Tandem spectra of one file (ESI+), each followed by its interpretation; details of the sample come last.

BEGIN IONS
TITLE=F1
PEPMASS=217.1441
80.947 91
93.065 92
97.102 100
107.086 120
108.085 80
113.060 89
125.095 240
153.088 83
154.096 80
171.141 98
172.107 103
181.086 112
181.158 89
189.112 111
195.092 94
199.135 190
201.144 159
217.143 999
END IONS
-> C11H21O4+; most likely C11H20O4 as [M+H]+. No structure assigned. RT 4.4 min.

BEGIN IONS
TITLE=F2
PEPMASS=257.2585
95.086 37
115.040 45
133.095 31
155.141 70
163.077 105
164.077 42
199.082 38
209.078 48
211.931 37
212.201 999 C13H26NO+
212.239 63
213.204 103
214.753 44
215.082 43
232.021 36
239.152 44
240.155 34
257.259 897 C15H33N2O+ (precursor)
END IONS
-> [M+H]+ of C15H32N2O; best candidate, uncertain: N-[3-(dimethylamino)propyl]decanamide, CCCCCCCCCC(=O)NCCCN(C)C. This scan alone may not settle the call. Estimated probability 0.64. RT 4.1 min.
Candidates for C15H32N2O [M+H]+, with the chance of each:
  N-[3-(dimethylamino)propyl]decanamide, CCCCCCCCCC(=O)NCCCN(C)C, p=0.64
  not listed, p=0.36

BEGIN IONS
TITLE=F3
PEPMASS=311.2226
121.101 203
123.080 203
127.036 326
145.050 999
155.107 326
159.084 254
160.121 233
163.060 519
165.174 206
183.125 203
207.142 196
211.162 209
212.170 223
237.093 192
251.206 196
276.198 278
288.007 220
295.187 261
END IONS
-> Ion formula probably C18H31O4+. Much of the strong signal is not assigned to this ion. RT 4.0 min.

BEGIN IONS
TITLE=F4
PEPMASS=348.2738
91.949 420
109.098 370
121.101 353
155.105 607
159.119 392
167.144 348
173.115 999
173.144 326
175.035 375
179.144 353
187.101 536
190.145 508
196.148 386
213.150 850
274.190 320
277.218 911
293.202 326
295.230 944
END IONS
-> Ion formula probably C18H38NO5+. This scan alone may not settle the call. Much of the strong signal is not assigned to this ion. RT 4.3 min.

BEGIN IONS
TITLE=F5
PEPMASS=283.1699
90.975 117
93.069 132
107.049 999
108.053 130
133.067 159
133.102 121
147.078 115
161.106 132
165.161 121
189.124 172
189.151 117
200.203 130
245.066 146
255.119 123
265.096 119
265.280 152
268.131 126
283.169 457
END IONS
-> Composition C19H23O2+; not identified further. Much of the strong signal is not assigned to this ion. RT 4.5 min.

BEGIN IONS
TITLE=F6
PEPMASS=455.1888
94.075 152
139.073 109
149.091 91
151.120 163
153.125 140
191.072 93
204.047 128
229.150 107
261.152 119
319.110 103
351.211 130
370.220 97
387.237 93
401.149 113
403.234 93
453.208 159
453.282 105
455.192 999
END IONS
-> Composition C20H32NaO10+; not identified further. Another ion of the same compound would help confirm this. RT 4.2 min.

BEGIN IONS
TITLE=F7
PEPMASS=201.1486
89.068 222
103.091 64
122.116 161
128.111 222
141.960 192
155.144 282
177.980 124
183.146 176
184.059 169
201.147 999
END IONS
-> Ion formula probably C11H21O3+. RT 4.4 min.

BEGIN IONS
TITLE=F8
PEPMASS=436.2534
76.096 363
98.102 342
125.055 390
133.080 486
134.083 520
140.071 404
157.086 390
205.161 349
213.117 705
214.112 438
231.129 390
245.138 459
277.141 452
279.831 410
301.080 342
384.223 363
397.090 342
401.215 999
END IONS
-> Composition C20H38NO9+; not identified further. This scan alone may not settle the call. Much of the strong signal is not assigned to this ion. RT 4.2 min.

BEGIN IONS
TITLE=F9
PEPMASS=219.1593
75.049 63
82.022 66
99.083 43
103.097 58
109.029 54
109.101 147 C8H13+
110.106 65
127.112 999 C8H15O+
128.116 110
128.142 56
145.122 49 C8H17O2+
146.130 57
201.059 59
201.148 989 C11H21O3+
201.173 50
202.147 57
202.168 70
219.161 45 C11H23O4+ (precursor)
END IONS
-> Tentatively the lipid MG 8:0 (C11H22O4, [M+H]+). Estimated probability 0.58. RT 4.3 min.

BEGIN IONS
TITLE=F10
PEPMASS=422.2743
104.072 151
155.102 141
189.113 243 C9H17O4+
201.127 144
217.145 148
221.139 144
227.128 219
236.105 151
245.140 189 C12H21O5+
245.163 167
267.194 139
285.175 174
344.102 134
355.036 141
369.226 170 C21H31F2O3+
385.250 165
387.240 999
388.241 229
END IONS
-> Ion formula probably C21H38F2NO5+. This scan alone may not settle the call. Estimated probability 0.71. RT 4.3 min.
Candidates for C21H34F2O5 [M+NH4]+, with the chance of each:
  cobiprostone, CCC(C)CC(F)(F)C1(O)CCC2C(CC(=O)C2CCCCCCC(=O)O)O1, p=0.31
  not listed, p=0.69

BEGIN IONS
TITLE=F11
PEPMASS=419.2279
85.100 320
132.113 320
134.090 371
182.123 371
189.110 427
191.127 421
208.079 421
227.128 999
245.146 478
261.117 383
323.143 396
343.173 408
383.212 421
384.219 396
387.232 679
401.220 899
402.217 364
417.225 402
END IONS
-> Ion formula probably C20H35O9+. This scan alone may not settle the call. Much of the strong signal is not assigned to this ion. RT 4.2 min.

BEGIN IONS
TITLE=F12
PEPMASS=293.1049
99.008 24
115.075 75 C6H11O2+
129.009 75 C6H6ClO+
137.111 39
141.009 45 C7H6ClO+
144.823 27
155.024 41
157.027 27
165.107 28
166.112 73
167.142 25
197.073 293 C11H14ClO+
198.077 35
199.069 114
234.173 24
263.296 30
274.141 25
293.106 999 C15H18ClN2O2+ (precursor)
END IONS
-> [M+H]+ of C15H17ClN2O2; best candidate, uncertain: Climbazole, CC(C)(C)C(=O)C(Oc1ccc(Cl)cc1)n1ccnc1. Likely class: Phenol ethers. Estimated probability 0.62. RT 4.1 min.
Candidates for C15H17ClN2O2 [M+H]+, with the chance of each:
  Climbazole, CC(C)(C)C(=O)C(Oc1ccc(Cl)cc1)n1ccnc1, p=0.62
  1-(4-chlorophenoxy)-3,3-dimethyl-1-pyrazol-1-ylbutan-2-one, CC(C)(C)C(=O)C(Oc1ccc(Cl)cc1)n1cccn1, p=0.03
  not listed, p=0.35

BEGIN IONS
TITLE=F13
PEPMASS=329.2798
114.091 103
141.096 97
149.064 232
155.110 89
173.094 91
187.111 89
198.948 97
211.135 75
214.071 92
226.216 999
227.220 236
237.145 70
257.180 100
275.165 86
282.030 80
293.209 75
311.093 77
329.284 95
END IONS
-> Candidate ion formulas, none certain: C18H37N2O3+, score 0.11. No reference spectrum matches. RT 4.4 min.

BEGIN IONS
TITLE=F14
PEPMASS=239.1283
91.053 226 C7H7+
105.032 417 C7H5O+
162.897 126
163.012 172
163.076 999 C10H11O2+
164.044 84
164.079 222
194.115 214
225.837 23
230.129 207
END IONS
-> C13H19O4+; most likely C13H18O4 as [M+H]+. No structure assigned. Likely class: Benzene and substituted derivatives. This scan alone may not settle the call. Estimated probability 0.93. RT 4.1 min.
Candidates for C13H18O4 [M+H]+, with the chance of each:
  1-(2-hydroxypropoxy)propan-2-yl benzoate, CC(O)COCC(C)OC(=O)c1ccccc1, p=0.17
  1-(1-hydroxypropan-2-yloxy)propan-2-yl benzoate, CC(CO)OCC(C)OC(=O)c1ccccc1, p=0.08
  2-(2-hydroxypropoxy)propyl benzoate, CC(O)COC(C)COC(=O)c1ccccc1, p=0.08
  3-(3-hydroxypropoxy)propyl benzoate, O=C(OCCCOCCCO)c1ccccc1, p=0.05
  2-(1-hydroxypropan-2-yloxy)propyl benzoate, CC(CO)OC(C)COC(=O)c1ccccc1, p=0.04
  not listed, p=0.58

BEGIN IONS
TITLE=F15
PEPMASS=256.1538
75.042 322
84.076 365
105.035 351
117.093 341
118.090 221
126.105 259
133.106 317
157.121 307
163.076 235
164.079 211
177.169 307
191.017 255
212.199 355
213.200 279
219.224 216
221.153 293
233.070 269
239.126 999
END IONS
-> Ion formula probably C13H22NO4+. This scan alone may not settle the call. Much of the strong signal is not assigned to this ion. RT 4.3 min.

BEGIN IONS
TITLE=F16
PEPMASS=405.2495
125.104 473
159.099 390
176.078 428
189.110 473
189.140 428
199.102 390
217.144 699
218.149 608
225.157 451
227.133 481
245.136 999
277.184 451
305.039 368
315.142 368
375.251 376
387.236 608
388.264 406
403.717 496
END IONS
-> Composition C20H37O8+; not identified further. This scan alone may not settle the call. Much of the strong signal is not assigned to this ion. RT 4.2 min.

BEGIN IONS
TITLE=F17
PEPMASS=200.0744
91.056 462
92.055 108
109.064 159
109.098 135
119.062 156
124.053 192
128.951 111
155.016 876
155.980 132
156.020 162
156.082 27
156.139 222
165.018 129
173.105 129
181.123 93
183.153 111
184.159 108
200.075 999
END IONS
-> Composition C9H14NO2S+; not identified further. This scan alone may not settle the call. RT 3.9 min.

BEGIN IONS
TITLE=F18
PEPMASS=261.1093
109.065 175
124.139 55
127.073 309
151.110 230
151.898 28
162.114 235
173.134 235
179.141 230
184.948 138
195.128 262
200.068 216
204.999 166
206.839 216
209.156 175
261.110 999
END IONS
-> Ion formula probably C13H18NaO4+. This scan alone may not settle the call. RT 4.1 min.

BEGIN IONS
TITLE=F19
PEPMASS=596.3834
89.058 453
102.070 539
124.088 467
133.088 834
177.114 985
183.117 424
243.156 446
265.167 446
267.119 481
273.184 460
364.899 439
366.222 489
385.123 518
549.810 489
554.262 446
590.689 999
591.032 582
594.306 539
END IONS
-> Ion formula probably C32H54NO9+. The call may need more than this one scan. RT 4.0 min.

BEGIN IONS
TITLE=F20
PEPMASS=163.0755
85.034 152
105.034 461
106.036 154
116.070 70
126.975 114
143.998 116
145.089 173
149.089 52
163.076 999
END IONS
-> Composition C10H11O2+; not identified further. This scan alone may not settle the call. RT 4.2 min.

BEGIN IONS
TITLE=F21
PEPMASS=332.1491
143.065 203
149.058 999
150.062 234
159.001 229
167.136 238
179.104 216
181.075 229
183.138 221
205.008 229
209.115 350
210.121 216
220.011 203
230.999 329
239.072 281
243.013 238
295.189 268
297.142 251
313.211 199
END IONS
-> Ion formula probably C18H22NO5+. Much of the strong signal is not assigned to this ion. RT 4.0 min.

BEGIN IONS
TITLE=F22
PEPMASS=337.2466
93.125 23
126.052 134 C4H9NNaO2+
127.052 17
179.122 18
209.084 17
212.202 132 C13H26NO+
233.927 21
234.185 137 C15H24NO+
235.186 21
236.200 20
237.253 25
252.191 31 C13H27NNaO2+
274.332 17
277.190 20 C14H26N2NaO2+
279.240 216 C15H32N2NaO+
280.242 71
293.254 21 C16H34N2NaO+
337.247 999 C17H34N2NaO3+ (precursor)
END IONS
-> [M+Na]+ of C17H34N2O3; best candidate, uncertain: 2-[3-(decanoylamino)propyl-dimethylazaniumyl]acetate, CCCCCCCCCC(=O)NCCC[N+](C)(C)CC(=O)[O-]. Estimated probability 0.67. RT 4.1 min.
Candidates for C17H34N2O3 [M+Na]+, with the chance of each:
  2-[3-(decanoylamino)propyl-dimethylazaniumyl]acetate, CCCCCCCCCC(=O)NCCC[N+](C)(C)CC(=O)[O-], p=0.67
  not listed, p=0.33

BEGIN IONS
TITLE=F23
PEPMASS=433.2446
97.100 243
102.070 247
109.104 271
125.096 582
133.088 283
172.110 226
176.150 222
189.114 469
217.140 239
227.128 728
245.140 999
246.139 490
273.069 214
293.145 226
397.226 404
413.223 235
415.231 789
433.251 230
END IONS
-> Composition C21H37O9+; not identified further. This scan alone may not settle the call. Much of the strong signal is not assigned to this ion. RT 4.4 min.

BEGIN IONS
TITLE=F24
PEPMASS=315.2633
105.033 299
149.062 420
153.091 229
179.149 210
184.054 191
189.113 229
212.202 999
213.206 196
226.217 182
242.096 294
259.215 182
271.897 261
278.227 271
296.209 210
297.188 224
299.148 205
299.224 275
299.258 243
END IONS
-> Composition C17H35N2O3+; not identified further. This scan alone may not settle the call. Much of the strong signal is not assigned to this ion. RT 4.3 min.

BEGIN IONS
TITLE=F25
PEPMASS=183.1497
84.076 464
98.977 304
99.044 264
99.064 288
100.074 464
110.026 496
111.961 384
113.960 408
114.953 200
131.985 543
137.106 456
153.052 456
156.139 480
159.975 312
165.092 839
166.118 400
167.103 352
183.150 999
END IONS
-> Composition C10H19N2O+; not identified further. This scan alone may not settle the call. Much of the strong signal is not assigned to this ion. RT 4.0 min.

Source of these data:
Organism or sample type: Homo sapiens
MS platform: maXis
Method: C18 positive ESI, maXis Q-TOF
Time: week 9
Material: skin swab, Arm
Treatment: personal products resumed
Clinical group: healthy
Study: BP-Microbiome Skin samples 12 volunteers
